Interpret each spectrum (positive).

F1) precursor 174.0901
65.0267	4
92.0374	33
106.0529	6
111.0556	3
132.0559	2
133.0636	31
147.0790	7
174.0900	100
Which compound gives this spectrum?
Precursor loses HCN to 147.0790. Observed at 10.0 min.

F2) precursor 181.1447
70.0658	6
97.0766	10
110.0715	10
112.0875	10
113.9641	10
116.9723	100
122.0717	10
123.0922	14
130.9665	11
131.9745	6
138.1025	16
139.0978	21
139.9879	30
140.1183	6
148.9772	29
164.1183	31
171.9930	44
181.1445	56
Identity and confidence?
C9H17N4+; most likely C9H16N4 as [M+H]+. No structure assigned. Much of the strong signal is not assigned to this ion. Observed at 10.0 min.

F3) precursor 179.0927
68.0503	7	C4H6N+ (C4H5N3O lost)
95.0609	24	C5H7N2+ (C3H4N2O lost)
97.0765	4	C5H9N2+ (C3H2N2O lost)
110.0718	4	C5H8N3+ (C3H3NO lost)
120.0560	4	C6H6N3+ (C2H5NO lost)
136.0872	5	C7H10N3+ (HNCO lost)
137.0823	100	C6H9N4+ (C2H2O lost)
138.1027	10
162.1023	8
179.0930	19	C8H11N4O+ (precursor)
Best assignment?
C8H11N4O+; most likely C8H10N4O as [M+H]+. No structure assigned. Observed at 10.0 min.

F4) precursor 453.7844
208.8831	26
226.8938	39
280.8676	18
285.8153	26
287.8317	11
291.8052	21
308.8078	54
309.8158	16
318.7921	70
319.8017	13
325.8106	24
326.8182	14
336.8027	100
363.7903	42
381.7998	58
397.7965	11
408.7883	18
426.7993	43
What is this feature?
Reads as inorganic or metal-containing ion. Observed at 10.1 min.

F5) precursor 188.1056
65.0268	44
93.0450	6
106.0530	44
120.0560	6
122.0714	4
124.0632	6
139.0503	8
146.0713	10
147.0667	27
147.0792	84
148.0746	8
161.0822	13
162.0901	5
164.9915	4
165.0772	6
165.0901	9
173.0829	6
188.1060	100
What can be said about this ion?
Unknown. Observed at 10.1 min.

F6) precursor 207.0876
95.0608	15	C5H7N2+ (C4H4N2O2 lost)
110.0718	5	C5H8N3+ (C4H3NO2 lost)
113.9639	5
115.9644	88
116.9724	5
120.0559	5	C6H6N3+ (C3H5NO2 lost)
133.9747	34
137.0823	100	C6H9N4+ (C3H2O2 lost)
148.0872	11	C8H10N3+ (CHNO2 lost)
157.0061	10
161.0822	22	C8H9N4+ (CH2O2 lost)
165.0773	15	C7H9N4O+ (C2H2O lost)
165.1137	12
165.9911	8
166.0972	5
179.0928	63	C8H11N4O+ (CO lost)
184.0018	18
207.0883	5	C9H11N4O2+ (precursor)
Identity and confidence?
Ion formula probably C9H11N4O2+. This spectrum alone may not be enough to confirm it. Observed at 10.1 min.

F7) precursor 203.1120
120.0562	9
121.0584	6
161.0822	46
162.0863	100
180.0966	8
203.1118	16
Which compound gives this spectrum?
Composition C10H12N5+; not identified further. The selected precursor is its M+1 isotope peak. Observed at 10.2 min.

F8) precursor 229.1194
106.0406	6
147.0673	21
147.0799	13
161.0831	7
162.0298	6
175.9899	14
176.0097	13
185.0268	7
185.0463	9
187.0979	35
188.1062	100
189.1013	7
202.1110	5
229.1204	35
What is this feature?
No annotation. Observed at 10.3 min.

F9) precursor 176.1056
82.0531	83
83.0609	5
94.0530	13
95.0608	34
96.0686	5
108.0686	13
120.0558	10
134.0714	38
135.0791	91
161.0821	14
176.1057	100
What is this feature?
Unknown. Observed at 10.3 min.

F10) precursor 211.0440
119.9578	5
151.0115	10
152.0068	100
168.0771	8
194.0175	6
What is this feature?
Candidate ion formulas, none certain: C6H16BrN2O+, score 0.21. Observed at 10.3 min.

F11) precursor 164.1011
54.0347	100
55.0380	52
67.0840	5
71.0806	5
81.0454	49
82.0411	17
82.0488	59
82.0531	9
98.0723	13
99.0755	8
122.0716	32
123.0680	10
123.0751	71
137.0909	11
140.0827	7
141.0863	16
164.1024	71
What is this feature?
Precursor loses HCN to 137.0909. Observed at 10.3 min.

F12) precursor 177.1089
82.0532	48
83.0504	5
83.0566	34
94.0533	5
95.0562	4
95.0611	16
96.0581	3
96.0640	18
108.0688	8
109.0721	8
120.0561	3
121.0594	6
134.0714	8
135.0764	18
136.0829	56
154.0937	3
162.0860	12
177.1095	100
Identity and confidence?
Unknown. Observed at 10.4 min.

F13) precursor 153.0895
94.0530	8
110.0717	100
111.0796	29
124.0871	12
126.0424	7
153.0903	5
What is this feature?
Precursor loses C2H2O to 111.0796. Observed at 10.4 min.

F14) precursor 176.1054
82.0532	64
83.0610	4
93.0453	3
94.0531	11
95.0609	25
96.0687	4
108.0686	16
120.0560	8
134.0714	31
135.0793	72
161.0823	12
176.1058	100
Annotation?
Unassigned. Observed at 10.7 min.

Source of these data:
MS platform: Q Exactive
Method: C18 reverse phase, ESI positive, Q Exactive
Run type: blank
Dataset: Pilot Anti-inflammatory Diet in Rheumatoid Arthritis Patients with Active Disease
Tags: rheumatoid arthritis, diet
MassIVE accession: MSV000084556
